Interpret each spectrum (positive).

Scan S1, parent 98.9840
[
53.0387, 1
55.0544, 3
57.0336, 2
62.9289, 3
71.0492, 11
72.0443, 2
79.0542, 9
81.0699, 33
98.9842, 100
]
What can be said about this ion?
Formula: undetermined. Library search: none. The spectrum may be mixed. It comes off at 2.9 min. Energy setting: 60.

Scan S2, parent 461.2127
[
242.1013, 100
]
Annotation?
Likely Zeatin, CC(=CCNc1nc[nH]c2ncnc1-2)CO (C10H13N5O, [2M+Na]+). Another ion of the same compound would help confirm this. Confidence 0.87. It comes off at 3.0 min. Energy setting: 60.

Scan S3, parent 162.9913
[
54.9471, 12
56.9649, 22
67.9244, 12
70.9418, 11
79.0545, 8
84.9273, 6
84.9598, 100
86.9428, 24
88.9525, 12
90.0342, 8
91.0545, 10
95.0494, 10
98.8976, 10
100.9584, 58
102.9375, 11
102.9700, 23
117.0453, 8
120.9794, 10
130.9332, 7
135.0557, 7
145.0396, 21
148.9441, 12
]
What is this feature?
Likely inorganic or metal-containing ion. Confidence 0.80. The spectrum may be mixed. It comes off at 2.9 min. Energy setting: 60.

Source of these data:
Acquired on: Thermo Q Exactive Orbitrap
Sample: material: cytokinin standard mix; run type: standard; method: positive mode, data-dependent top5 MS2; chromatography: Reversed phase; ACQUITY UPLC BEH C18 (100 x 2.1mm,1.7um)
Dataset: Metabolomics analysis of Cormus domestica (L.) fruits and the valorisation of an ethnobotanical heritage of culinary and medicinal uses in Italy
